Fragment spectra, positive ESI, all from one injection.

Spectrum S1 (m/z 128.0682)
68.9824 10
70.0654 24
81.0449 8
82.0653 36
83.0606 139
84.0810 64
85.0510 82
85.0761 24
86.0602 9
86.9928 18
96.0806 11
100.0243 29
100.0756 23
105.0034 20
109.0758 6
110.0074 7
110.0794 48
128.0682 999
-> Low-mass fragments fit 86.0602 C4H8NO+, 83.0606 C4H7N2+, 81.0449 C4H5N2+. Formula: undetermined. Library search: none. Eluted at 0.2 min.

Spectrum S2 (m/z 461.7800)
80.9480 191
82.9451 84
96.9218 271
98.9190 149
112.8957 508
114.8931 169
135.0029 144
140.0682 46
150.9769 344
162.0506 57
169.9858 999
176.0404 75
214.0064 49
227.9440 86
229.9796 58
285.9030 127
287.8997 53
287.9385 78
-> Likely inorganic or metal-containing ion. Estimated probability 0.80. Eluted at 0.3 min.

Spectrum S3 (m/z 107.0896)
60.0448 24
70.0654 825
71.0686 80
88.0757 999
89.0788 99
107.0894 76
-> Formula: undetermined. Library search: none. Eluted at 0.3 min.

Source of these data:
Species: Mus musculus
MS platform: Q Exactive
Preparation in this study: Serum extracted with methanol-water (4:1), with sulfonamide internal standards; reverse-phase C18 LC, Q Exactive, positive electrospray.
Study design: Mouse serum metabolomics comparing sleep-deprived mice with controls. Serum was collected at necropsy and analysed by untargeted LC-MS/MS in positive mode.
Sample: strain: C57BL/6N; extract: methanol-water (4:1); material: serum; treatment: control (no sleep deprivation); method: C18 reverse phase, positive mode, Q Exactive; health: healthy
Project: ONR Primary - plasma
